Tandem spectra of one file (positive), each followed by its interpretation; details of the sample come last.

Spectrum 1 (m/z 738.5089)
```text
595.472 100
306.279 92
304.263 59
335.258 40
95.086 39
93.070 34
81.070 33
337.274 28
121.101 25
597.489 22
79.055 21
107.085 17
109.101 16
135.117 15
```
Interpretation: Tentatively the lipid PE 36:5 (C41H72NO8P, [M+H]+). Observed at 334 s.
Peak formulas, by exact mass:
  79.055 C6H7+
  81.070 C6H9+
  93.070 C7H9+
  95.086 C7H11+
  107.085 C8H11+
  109.101 C8H13+
  121.101 C9H13+
  135.117 C10H15+
  304.263 C20H34NO+
  306.279 C20H36NO+
  335.258 C21H35O3+
  337.274 C21H37O3+
  597.489 C39H65O4+ (loss of C2H8NO4P)

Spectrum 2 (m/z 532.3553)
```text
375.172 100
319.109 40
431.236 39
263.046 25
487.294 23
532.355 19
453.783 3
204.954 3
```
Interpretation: Ranked ion formulas (unconfirmed): C31H51NO4P+, score 0.86. Top candidate: [M+H]+ of C31H50NO4P. Under C31H51NO4P+: main product ions: 431.236 C25H36O4P+, 375.172 C21H28O4P+, 319.109 C17H20O4P+, 263.046 C13H12O4P+. Observed at 334 s.

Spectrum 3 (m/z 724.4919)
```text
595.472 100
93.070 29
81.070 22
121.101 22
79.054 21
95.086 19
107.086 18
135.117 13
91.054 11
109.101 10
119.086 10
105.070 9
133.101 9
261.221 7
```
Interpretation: Ion formula probably C40H71NO8P+. Observed at 339 s.
Peak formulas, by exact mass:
  79.054 C6H7+
  81.070 C6H9+
  91.054 C7H7+
  93.070 C7H9+
  95.086 C7H11+
  105.070 C8H9+
  107.086 C8H11+
  109.101 C8H13+
  119.086 C9H11+
  121.101 C9H13+
  133.101 C10H13+
  135.117 C10H15+
  261.221 C18H29O+

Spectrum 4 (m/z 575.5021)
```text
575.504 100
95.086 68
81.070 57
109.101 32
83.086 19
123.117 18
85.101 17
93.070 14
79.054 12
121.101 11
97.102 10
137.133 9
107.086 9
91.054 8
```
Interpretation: Ranked ion formulas (unconfirmed): C37H67O4+, score 0.55. Under C37H67O4+: main product ions: 137.133 C10H17+, 123.117 C9H15+, 121.101 C9H13+, 109.101 C8H13+, 107.086 C8H11+, 97.102 C7H13+, 95.086 C7H11+, 93.070 C7H9+, 91.054 C7H7+, 85.101 C6H13+, 83.086 C6H11+, 81.070 C6H9+, 79.054 C6H7+. Observed at 339 s.

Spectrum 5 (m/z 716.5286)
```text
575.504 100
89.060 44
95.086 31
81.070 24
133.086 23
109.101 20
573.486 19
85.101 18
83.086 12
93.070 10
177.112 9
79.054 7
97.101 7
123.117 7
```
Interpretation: By mass alone: 133.086 C6H13O3+, 123.117 C9H15+, 109.101 C8H13+, 97.101 C7H13+, 95.086 C7H11+, 93.070 C7H9+, 89.060 C4H9O2+, 85.101 C6H13+, 83.086 C6H11+, 81.070 C6H9+, 79.054 C6H7+. Commonly read as 133.086 (polyethylene glycol unit), 89.060 (polyethylene glycol unit), though other structures fit. Ranked ion formulas (unconfirmed): C39H74NO10+, score 0.26. Observed at 339 s.

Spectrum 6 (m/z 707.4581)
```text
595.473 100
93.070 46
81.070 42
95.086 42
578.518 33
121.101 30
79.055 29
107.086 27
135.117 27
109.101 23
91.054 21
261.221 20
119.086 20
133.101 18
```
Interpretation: By mass alone: 135.117 C10H15+, 133.101 C10H13+, 121.101 C9H13+, 119.086 C9H11+, 109.101 C8H13+, 107.086 C8H11+, 95.086 C7H11+, 93.070 C7H9+, 91.054 C7H7+, 81.070 C6H9+, 79.055 C6H7+. Commonly read as 91.054 (benzyl or tropylium), though other structures fit. Observed at 340 s.

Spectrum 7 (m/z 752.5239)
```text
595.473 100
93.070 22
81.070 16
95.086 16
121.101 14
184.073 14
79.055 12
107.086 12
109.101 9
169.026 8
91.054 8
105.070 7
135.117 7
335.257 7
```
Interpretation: Tentatively CCC=CCC=CCC=CCC=CCCCCC(=O)OC(COC(=O)CCCCCCCC=CCC=CCCCCCC)COP(=O)(O)OCC or a related isomer (C42H71O8P, [M+NH4]+). Observed at 340 s.
Peak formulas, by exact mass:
  79.055 C6H7+
  81.070 C6H9+
  91.054 C7H7+
  93.070 C7H9+
  95.086 C7H11+
  105.070 C8H9+
  107.086 C8H11+
  109.101 C8H13+
  121.101 C9H13+
  135.117 C10H15+
  169.026 C4H10O5P+
  184.073 C5H15NO4P+
  335.257 C21H35O3+

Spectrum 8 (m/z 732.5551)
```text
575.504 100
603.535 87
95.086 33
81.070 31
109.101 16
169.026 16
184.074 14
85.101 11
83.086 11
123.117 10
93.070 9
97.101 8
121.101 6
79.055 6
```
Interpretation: Ion C40H79NO8P+, likely [M+NH4]+ of C40H75O8P; structure open. Class: Glycerophospholipids. Observed at 340 s.
Structure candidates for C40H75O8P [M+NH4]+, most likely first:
  CCCCCC=CCC=CCCCCCCCC(=O)OC(COC(=O)CCCCCCCCCCCCCCC)COP(=O)(O)OCCC (0.30)
  CCCCCC=CCC=CCCCCCCCCCC(=O)OC(COC(=O)CCCCCCCCCCCCCCC)COP(=O)(O)OC (0.15)
  CCCCCCCCC=CCCCCCCCC(=O)OCC(COP(=O)(O)OC)OC(=O)CCCCCCCC=CCCCCCCCC (0.12)
  not listed (0.43)
Peak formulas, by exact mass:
  79.055 C6H7+
  81.070 C6H9+
  83.086 C6H11+
  85.101 C6H13+
  93.070 C7H9+
  95.086 C7H11+
  97.101 C7H13+
  109.101 C8H13+
  121.101 C9H13+
  123.117 C9H15+
  169.026 C4H10O5P+
  184.074 C5H15NO4P+
  575.504 C37H67O4+ (loss of C3H12NO4P)
  603.535 C39H71O4+ (loss of CH8NO4P)

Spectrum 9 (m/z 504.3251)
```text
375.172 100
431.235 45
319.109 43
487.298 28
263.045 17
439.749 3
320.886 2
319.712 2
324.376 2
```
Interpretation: Tentatively CC(C)(C)c1cc2c(c(C(C)(C)C)c1)OP(=O)(O)Oc1c(cc(C(C)(C)C)cc1C(C)(C)C)C2 (C29H43O4P, [M+NH4]+). Observed at 342 s.
Structure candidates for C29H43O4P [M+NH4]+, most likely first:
  CC(C)(C)c1cc2c(c(C(C)(C)C)c1)OP(=O)(O)Oc1c(cc(C(C)(C)C)cc1C(C)(C)C)C2 (0.63)
  not listed (0.37)
Peak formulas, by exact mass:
  319.109 C17H20O4P+ (loss of C12H27N)
  375.172 C21H28O4P+ (loss of C8H19N)
  431.235 C25H36O4P+ (loss of C4H11N)
  487.298 C29H44O4P+ (loss of NH3)

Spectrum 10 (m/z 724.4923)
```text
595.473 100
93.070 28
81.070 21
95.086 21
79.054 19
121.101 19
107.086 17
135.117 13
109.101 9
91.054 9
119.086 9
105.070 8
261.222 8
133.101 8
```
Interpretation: Ion formula probably C40H71NO8P+. Observed at 344 s.
Peak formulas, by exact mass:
  79.054 C6H7+
  81.070 C6H9+
  91.054 C7H7+
  93.070 C7H9+
  95.086 C7H11+
  105.070 C8H9+
  107.086 C8H11+
  109.101 C8H13+
  119.086 C9H11+
  121.101 C9H13+
  133.101 C10H13+
  135.117 C10H15+
  261.222 C18H29O+

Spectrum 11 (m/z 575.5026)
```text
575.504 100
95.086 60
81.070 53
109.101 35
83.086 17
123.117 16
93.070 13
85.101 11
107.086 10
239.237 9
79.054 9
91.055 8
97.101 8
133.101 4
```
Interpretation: Ion formula probably C37H67O4+. This spectrum alone may not be enough to confirm it. Observed at 344 s.
Peak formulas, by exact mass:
  79.054 C6H7+
  81.070 C6H9+
  83.086 C6H11+
  85.101 C6H13+
  91.055 C7H7+
  93.070 C7H9+
  95.086 C7H11+
  97.101 C7H13+
  107.086 C8H11+
  109.101 C8H13+
  123.117 C9H15+
  133.101 C10H13+
  239.237 C16H31O+
  575.504 C37H67O4+ precursor

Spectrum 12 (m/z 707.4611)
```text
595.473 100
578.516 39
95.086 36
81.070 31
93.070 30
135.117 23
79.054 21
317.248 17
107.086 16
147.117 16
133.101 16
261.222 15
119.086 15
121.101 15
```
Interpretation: Ion formula probably C38H69NaO8P+. This scan alone may not settle the call. Observed at 345 s.
Peak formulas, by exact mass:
  79.054 C6H7+
  81.070 C6H9+
  93.070 C7H9+
  95.086 C7H11+
  107.086 C8H11+
  119.086 C9H11+
  121.101 C9H13+
  133.101 C10H13+
  135.117 C10H15+
  147.117 C11H15+
  261.222 C18H29O+
  317.248 C21H33O2+

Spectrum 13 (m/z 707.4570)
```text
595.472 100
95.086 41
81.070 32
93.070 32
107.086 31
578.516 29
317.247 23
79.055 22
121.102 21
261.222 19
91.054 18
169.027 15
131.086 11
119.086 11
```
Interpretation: By mass alone: 131.086 C10H11+, 121.102 C9H13+, 119.086 C9H11+, 107.086 C8H11+, 95.086 C7H11+, 93.070 C7H9+, 91.054 C7H7+, 81.070 C6H9+, 79.055 C6H7+. Commonly read as 91.054 (benzyl or tropylium), though other structures fit. Observed at 345 s.

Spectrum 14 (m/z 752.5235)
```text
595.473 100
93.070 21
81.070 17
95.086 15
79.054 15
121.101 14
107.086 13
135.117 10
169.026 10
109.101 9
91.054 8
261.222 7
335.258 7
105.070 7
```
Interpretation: Tentatively CCC=CCC=CCC=CCC=CCCCCC(=O)OC(COC(=O)CCCCCCCC=CCC=CCCCCCC)COP(=O)(O)OCC or a related isomer (C42H71O8P, [M+NH4]+). Observed at 346 s.
Peak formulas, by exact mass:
  79.054 C6H7+
  81.070 C6H9+
  91.054 C7H7+
  93.070 C7H9+
  95.086 C7H11+
  105.070 C8H9+
  107.086 C8H11+
  109.101 C8H13+
  121.101 C9H13+
  135.117 C10H15+
  169.026 C4H10O5P+
  261.222 C18H29O+
  335.258 C21H35O3+

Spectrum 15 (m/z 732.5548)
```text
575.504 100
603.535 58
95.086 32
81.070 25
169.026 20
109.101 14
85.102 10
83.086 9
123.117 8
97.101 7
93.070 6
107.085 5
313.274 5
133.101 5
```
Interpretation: Ion C40H79NO8P+, likely [M+NH4]+ of C40H75O8P; structure open. Observed at 346 s.
Structure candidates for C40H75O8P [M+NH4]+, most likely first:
  CCCCCC=CCC=CCCCCCCCC(=O)OC(COC(=O)CCCCCCCCCCCCCCC)COP(=O)(O)OCCC (0.30)
  CCCCCC=CCC=CCCCCCCCCCC(=O)OC(COC(=O)CCCCCCCCCCCCCCC)COP(=O)(O)OC (0.15)
  CCCCCCCCC=CCCCCCCCC(=O)OCC(COP(=O)(O)OC)OC(=O)CCCCCCCC=CCCCCCCCC (0.12)
  not listed (0.43)
Peak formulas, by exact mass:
  81.070 C6H9+
  83.086 C6H11+
  85.102 C6H13+
  93.070 C7H9+
  95.086 C7H11+
  97.101 C7H13+
  107.085 C8H11+
  109.101 C8H13+
  123.117 C9H15+
  133.101 C10H13+
  169.026 C4H10O5P+
  313.274 C19H37O3+
  575.504 C37H67O4+ (loss of C3H12NO4P)
  603.535 C39H71O4+ (loss of CH8NO4P)

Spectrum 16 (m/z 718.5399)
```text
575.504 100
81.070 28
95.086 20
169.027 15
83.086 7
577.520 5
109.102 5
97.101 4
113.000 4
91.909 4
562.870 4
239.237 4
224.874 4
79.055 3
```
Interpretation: Tentatively 1-palmitoyl-2-linoleoyl-glycero-3-phosphoethanol, CCCCCC=CCC=CCCCCCCCC(=O)OC(COC(=O)CCCCCCCCCCCCCCC)COP(=O)(O)OCC or a related isomer (C39H73O8P, [M+NH4]+). Observed at 347 s.
Structure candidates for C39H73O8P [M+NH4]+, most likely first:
  1-palmitoyl-2-linoleoyl-glycero-3-phosphoethanol, CCCCCC=CCC=CCCCCCCCC(=O)OC(COC(=O)CCCCCCCCCCCCCCC)COP(=O)(O)OCC (0.64)
  CCCCCC=CCC=CCCCCCCCC(=O)OCC(COP(=O)(O)OCC)OC(=O)CCCCCCCCCCCCCCC (0.10)
  CCCCCCCC=CCCCCCCCC(=O)OCC(COP(=O)(O)OCC)OC(=O)CCCCCCCC=CCCCCCCC (0.03)
  not listed (0.23)
Peak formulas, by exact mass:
  81.070 C6H9+
  83.086 C6H11+
  95.086 C7H11+
  97.101 C7H13+
  109.102 C8H13+
  113.000 CH6O4P+
  169.027 C4H10O5P+
  575.504 C37H67O4+ (loss of C2H10NO4P)
  577.520 C37H69O4+ (loss of C2H8NO4P)

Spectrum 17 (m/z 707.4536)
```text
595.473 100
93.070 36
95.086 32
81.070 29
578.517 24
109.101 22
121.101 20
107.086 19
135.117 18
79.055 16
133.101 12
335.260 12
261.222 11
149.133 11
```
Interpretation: By mass alone: 149.133 C11H17+, 135.117 C10H15+, 133.101 C10H13+, 121.101 C9H13+, 109.101 C8H13+, 107.086 C8H11+, 95.086 C7H11+, 93.070 C7H9+, 81.070 C6H9+, 79.055 C6H7+. Ranked ion formulas (unconfirmed): C43H63O8+, score 0.44. Observed at 348 s.

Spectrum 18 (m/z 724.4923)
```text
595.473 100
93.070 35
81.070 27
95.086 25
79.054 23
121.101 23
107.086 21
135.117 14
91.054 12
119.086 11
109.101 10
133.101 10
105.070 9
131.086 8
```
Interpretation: Ion formula probably C40H71NO8P+. Observed at 349 s.
Peak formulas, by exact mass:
  79.054 C6H7+
  81.070 C6H9+
  91.054 C7H7+
  93.070 C7H9+
  95.086 C7H11+
  105.070 C8H9+
  107.086 C8H11+
  109.101 C8H13+
  119.086 C9H11+
  121.101 C9H13+
  131.086 C10H11+
  133.101 C10H13+
  135.117 C10H15+

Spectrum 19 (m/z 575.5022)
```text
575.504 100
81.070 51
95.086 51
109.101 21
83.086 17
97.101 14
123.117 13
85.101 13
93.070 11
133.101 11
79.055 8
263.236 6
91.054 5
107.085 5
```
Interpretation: By mass alone: 133.101 C10H13+, 123.117 C9H15+, 109.101 C8H13+, 107.085 C8H11+, 97.101 C7H13+, 95.086 C7H11+, 93.070 C7H9+, 91.054 C7H7+, 85.101 C6H13+, 83.086 C6H11+, 81.070 C6H9+, 79.055 C6H7+. Ranked ion formulas (unconfirmed): C37H67O4+, score 0.49. Observed at 350 s.

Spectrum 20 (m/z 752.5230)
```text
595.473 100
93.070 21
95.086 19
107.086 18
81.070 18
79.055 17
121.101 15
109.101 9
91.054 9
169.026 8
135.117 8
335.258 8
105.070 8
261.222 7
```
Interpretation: Tentatively CCC=CCC=CCC=CCC=CCCCCC(=O)OC(COC(=O)CCCCCCCC=CCC=CCCCCCC)COP(=O)(O)OCC or a related isomer (C42H71O8P, [M+NH4]+). Observed at 351 s.
Peak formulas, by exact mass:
  79.055 C6H7+
  81.070 C6H9+
  91.054 C7H7+
  93.070 C7H9+
  95.086 C7H11+
  105.070 C8H9+
  107.086 C8H11+
  109.101 C8H13+
  121.101 C9H13+
  135.117 C10H15+
  169.026 C4H10O5P+
  261.222 C18H29O+
  335.258 C21H35O3+

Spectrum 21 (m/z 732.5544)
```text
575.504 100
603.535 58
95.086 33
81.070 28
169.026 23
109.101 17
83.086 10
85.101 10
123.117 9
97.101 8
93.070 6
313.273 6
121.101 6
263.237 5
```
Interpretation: Ion C40H79NO8P+, likely [M+NH4]+ of C40H75O8P; structure open. Observed at 351 s.
Structure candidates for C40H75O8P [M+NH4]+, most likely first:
  CCCCCC=CCC=CCCCCCCCC(=O)OC(COC(=O)CCCCCCCCCCCCCCC)COP(=O)(O)OCCC (0.30)
  CCCCCC=CCC=CCCCCCCCCCC(=O)OC(COC(=O)CCCCCCCCCCCCCCC)COP(=O)(O)OC (0.15)
  CCCCCCCCC=CCCCCCCCC(=O)OCC(COP(=O)(O)OC)OC(=O)CCCCCCCC=CCCCCCCCC (0.12)
  not listed (0.43)
Peak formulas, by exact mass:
  81.070 C6H9+
  83.086 C6H11+
  85.101 C6H13+
  93.070 C7H9+
  95.086 C7H11+
  97.101 C7H13+
  109.101 C8H13+
  121.101 C9H13+
  123.117 C9H15+
  169.026 C4H10O5P+
  263.237 C18H31O+
  313.273 C19H37O3+
  575.504 C37H67O4+ (loss of C3H12NO4P)
  603.535 C39H71O4+ (loss of CH8NO4P)

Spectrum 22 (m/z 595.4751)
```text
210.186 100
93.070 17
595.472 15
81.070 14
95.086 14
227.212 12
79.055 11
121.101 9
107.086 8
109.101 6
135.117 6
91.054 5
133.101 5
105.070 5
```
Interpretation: By mass alone: 135.117 C10H15+, 133.101 C10H13+, 121.101 C9H13+, 109.101 C8H13+, 107.086 C8H11+, 95.086 C7H11+, 93.070 C7H9+, 91.054 C7H7+, 81.070 C6H9+, 79.055 C6H7+. Observed at 351 s.

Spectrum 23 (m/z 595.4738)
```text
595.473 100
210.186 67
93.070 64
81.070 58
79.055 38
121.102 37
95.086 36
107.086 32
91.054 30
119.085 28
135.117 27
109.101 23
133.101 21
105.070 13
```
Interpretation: Ion formula probably C39H63O4+. This ion alone may not settle the call. Observed at 353 s.
Peak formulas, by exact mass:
  79.055 C6H7+
  81.070 C6H9+
  91.054 C7H7+
  93.070 C7H9+
  95.086 C7H11+
  105.070 C8H9+
  107.086 C8H11+
  109.101 C8H13+
  119.085 C9H11+
  121.102 C9H13+
  133.101 C10H13+
  135.117 C10H15+
  595.473 C39H63O4+ precursor

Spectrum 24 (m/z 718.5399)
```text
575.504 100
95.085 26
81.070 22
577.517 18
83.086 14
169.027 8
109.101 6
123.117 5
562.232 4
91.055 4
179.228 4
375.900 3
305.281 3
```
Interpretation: Tentatively 1-palmitoyl-2-linoleoyl-glycero-3-phosphoethanol, CCCCCC=CCC=CCCCCCCCC(=O)OC(COC(=O)CCCCCCCCCCCCCCC)COP(=O)(O)OCC or a related isomer (C39H73O8P, [M+NH4]+). Class: Glycerophospholipids. Observed at 354 s.
Structure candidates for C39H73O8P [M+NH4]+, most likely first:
  1-palmitoyl-2-linoleoyl-glycero-3-phosphoethanol, CCCCCC=CCC=CCCCCCCCC(=O)OC(COC(=O)CCCCCCCCCCCCCCC)COP(=O)(O)OCC (0.64)
  CCCCCC=CCC=CCCCCCCCC(=O)OCC(COP(=O)(O)OCC)OC(=O)CCCCCCCCCCCCCCC (0.10)
  CCCCCCCC=CCCCCCCCC(=O)OCC(COP(=O)(O)OCC)OC(=O)CCCCCCCC=CCCCCCCC (0.03)
  not listed (0.23)
Peak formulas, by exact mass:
  81.070 C6H9+
  83.086 C6H11+
  91.055 C7H7+
  95.085 C7H11+
  109.101 C8H13+
  123.117 C9H15+
  169.027 C4H10O5P+
  575.504 C37H67O4+ (loss of C2H10NO4P)
  577.517 C37H69O4+ (loss of C2H8NO4P)

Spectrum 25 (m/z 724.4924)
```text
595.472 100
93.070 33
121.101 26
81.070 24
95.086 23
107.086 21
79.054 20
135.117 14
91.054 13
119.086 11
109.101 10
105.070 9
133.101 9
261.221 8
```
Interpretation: Ion formula probably C40H71NO8P+. Observed at 355 s.
Peak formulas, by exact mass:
  79.054 C6H7+
  81.070 C6H9+
  91.054 C7H7+
  93.070 C7H9+
  95.086 C7H11+
  105.070 C8H9+
  107.086 C8H11+
  109.101 C8H13+
  119.086 C9H11+
  121.101 C9H13+
  133.101 C10H13+
  135.117 C10H15+
  261.221 C18H29O+

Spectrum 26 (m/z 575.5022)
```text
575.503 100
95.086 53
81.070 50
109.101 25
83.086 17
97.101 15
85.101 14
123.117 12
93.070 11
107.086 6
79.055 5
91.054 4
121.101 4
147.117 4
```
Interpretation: Ion formula probably C37H67O4+. This spectrum alone may not be enough to confirm it. Observed at 355 s.
Peak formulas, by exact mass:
  79.055 C6H7+
  81.070 C6H9+
  83.086 C6H11+
  85.101 C6H13+
  91.054 C7H7+
  93.070 C7H9+
  95.086 C7H11+
  97.101 C7H13+
  107.086 C8H11+
  109.101 C8H13+
  121.101 C9H13+
  123.117 C9H15+
  147.117 C11H15+
  575.503 C37H67O4+ precursor

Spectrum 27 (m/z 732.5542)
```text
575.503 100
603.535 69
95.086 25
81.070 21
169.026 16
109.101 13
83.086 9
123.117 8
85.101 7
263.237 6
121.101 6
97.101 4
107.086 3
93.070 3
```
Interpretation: Ion C40H79NO8P+, likely [M+NH4]+ of C40H75O8P; structure open. Class: Glycerophospholipids. Observed at 356 s.
Structure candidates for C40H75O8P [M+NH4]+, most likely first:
  CCCCCC=CCC=CCCCCCCCC(=O)OC(COC(=O)CCCCCCCCCCCCCCC)COP(=O)(O)OCCC (0.30)
  CCCCCC=CCC=CCCCCCCCCCC(=O)OC(COC(=O)CCCCCCCCCCCCCCC)COP(=O)(O)OC (0.15)
  CCCCCCCCC=CCCCCCCCC(=O)OCC(COP(=O)(O)OC)OC(=O)CCCCCCCC=CCCCCCCCC (0.12)
  not listed (0.43)
Peak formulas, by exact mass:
  81.070 C6H9+
  83.086 C6H11+
  85.101 C6H13+
  95.086 C7H11+
  109.101 C8H13+
  121.101 C9H13+
  123.117 C9H15+
  169.026 C4H10O5P+
  263.237 C18H31O+
  575.503 C37H67O4+ (loss of C3H12NO4P)
  603.535 C39H71O4+ (loss of CH8NO4P)

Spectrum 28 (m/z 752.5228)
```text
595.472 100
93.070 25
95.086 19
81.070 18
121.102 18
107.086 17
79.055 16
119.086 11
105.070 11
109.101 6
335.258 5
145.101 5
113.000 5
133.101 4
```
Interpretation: Tentatively CCC=CCC=CCC=CCC=CCCCCC(=O)OC(COC(=O)CCCCCCCC=CCC=CCCCCCC)COP(=O)(O)OCC or a related isomer (C42H71O8P, [M+NH4]+). Observed at 357 s.
Peak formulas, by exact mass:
  79.055 C6H7+
  81.070 C6H9+
  93.070 C7H9+
  95.086 C7H11+
  105.070 C8H9+
  107.086 C8H11+
  109.101 C8H13+
  113.000 CH6O4P+
  119.086 C9H11+
  121.102 C9H13+
  133.101 C10H13+
  145.101 C11H13+
  335.258 C21H35O3+

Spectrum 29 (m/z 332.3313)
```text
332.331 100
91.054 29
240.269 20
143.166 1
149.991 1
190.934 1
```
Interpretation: Tentatively Benzyl-dimethyl-tetradecylammonium, CCCCCCCCCCCCCC[N+](C)(C)Cc1ccccc1 or a related isomer (C23H42N, [M]+). Observed at 358 s.
Structure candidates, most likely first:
  Benzyl-dimethyl-tetradecylammonium, CCCCCCCCCCCCCC[N+](C)(C)Cc1ccccc1 as [M]+ (0.63)
  Piptamine(antibiotic), CCCCCCCCCCCCCCCN(C)Cc1ccccc1 as [M+H]+ (0.05)
  N-benzylhexadecan-1-amine, CCCCCCCCCCCCCCCCNCc1ccccc1 as [M+H]+ (0.04)
  not listed (0.28)
Peak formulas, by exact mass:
  91.054 C7H7+
  240.269 C16H34N+ (loss of C7H8)
  332.331 C23H42N+ precursor

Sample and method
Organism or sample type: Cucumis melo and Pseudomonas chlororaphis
MS platform: Q Exactive
Preparation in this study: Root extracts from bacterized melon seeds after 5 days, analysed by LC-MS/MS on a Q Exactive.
Setting: root position: extremo
Time: 5 days
Strain: FZB42
Material: seed root
Study: Bacterized roots 3
Accession: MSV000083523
